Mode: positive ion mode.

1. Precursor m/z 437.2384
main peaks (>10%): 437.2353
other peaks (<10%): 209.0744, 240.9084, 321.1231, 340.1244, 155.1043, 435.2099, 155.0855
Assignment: Ion formula probably C18H38NaO10+. This ion alone may not settle the call. RT = 3.2 min

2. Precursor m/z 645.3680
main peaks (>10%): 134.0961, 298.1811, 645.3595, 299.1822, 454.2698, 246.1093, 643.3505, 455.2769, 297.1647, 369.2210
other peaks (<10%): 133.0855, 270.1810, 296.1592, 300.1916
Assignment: Ion C37H49N4O6+, likely [M+H]+ of C37H48N4O6; structure open. Likely class: Carboxylic acids and derivatives. RT = 4.7 min.
Peak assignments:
134.0961 C9H12N+
246.1093 C9H16N3O5+
270.1810 C13H24N3O3+
296.1592 C14H22N3O4+
297.1647 C23H21+
298.1811 C19H24NO2+
300.1916 C14H26N3O4+
645.3595 C37H49N4O6+ (precursor)

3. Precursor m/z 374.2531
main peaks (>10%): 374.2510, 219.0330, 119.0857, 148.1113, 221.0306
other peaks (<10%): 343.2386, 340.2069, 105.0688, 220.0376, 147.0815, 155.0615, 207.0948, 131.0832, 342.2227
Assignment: Ion formula probably C23H36NOS+. This scan alone may not settle the call. RT = 5.7 min

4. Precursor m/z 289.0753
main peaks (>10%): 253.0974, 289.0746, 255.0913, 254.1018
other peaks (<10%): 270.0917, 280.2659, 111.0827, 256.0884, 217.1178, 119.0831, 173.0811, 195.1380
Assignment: Ion formula probably C12H20Cl2NaO2+. RT = 5.8 min.
Peak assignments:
253.0974 C12H19ClNaO2+ (loss of HCl)
289.0746 C12H20Cl2NaO2+ (precursor)

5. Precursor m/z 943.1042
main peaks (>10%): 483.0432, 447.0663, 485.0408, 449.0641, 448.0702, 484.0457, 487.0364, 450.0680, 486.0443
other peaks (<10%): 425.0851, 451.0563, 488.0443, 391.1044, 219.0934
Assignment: Ion formula probably C40H46Cl6N4NaO4S2+. RT = 7.8 min

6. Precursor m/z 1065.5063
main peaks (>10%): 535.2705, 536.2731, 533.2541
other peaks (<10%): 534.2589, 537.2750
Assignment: Ion formula probably C66H65N8O6+. This ion alone may not settle the call. Much of the strong signal is not assigned to this ion. RT = 10.3 min

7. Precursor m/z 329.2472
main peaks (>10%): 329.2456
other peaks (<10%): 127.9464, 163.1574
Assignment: Composition C20H34NaO2+; not identified further. This ion alone may not settle the call. RT = 10.9 min

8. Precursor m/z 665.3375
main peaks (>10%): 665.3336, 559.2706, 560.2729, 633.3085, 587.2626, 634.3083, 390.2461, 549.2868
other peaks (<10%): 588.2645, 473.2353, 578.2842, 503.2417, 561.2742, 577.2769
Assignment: Ion C39H45N4O6+, likely [M+H]+ of C39H44N4O6; structure open. This scan alone may not settle the call. RT = 11.7 min.
Peak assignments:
390.2461 C26H32NO2+
549.2868 C34H37N4O3+
559.2706 C35H35N4O3+
587.2626 C36H35N4O4+ (loss of C3H10O2)
633.3085 C38H41N4O5+ (loss of CH4O)
665.3336 C39H45N4O6+ (precursor)

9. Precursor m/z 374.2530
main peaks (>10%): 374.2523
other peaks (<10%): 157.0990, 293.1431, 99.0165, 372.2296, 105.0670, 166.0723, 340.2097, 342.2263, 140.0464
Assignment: Ion formula probably C23H36NOS+. RT = 12.0 min

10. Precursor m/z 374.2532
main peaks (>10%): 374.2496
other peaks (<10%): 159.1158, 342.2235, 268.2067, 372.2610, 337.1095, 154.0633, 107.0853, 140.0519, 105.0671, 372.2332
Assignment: Ion C23H36NOS+, likely [M+H]+ of C23H35NOS; structure open. RT = 12.6 min.
Peak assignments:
107.0853 C8H11+
140.0519 C7H10NS+
154.0633 C11H8N+
159.1158 C12H15+
342.2235 C22H32NS+ (loss of CH4O)
374.2496 C23H36NOS+ (precursor)
Ranked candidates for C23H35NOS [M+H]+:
Curacin A, C=CCC(CCC(C)=CC=CCCC=CC1CSC(C2CC2C)=N1)OC 0.49
C=CCCC1=NC(C=CCCC=CC=C(C)CCC(CC=C)OC)CS1 0.17
C=CCC(CCC(C)=CC=CCCC=Cc1csc(C(C)(C)C)n1)OC 0.11
CCCC(CCC(C)=CC=CCCC=Cc1csc(C2CC2C)n1)OC 0.08
something else 0.15

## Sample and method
Source: Cyanobacteria
Instrument: maXis
Preparation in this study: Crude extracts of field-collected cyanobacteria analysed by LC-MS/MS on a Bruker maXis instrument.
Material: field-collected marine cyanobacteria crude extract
Method: maXis LC-MS/MS
Study: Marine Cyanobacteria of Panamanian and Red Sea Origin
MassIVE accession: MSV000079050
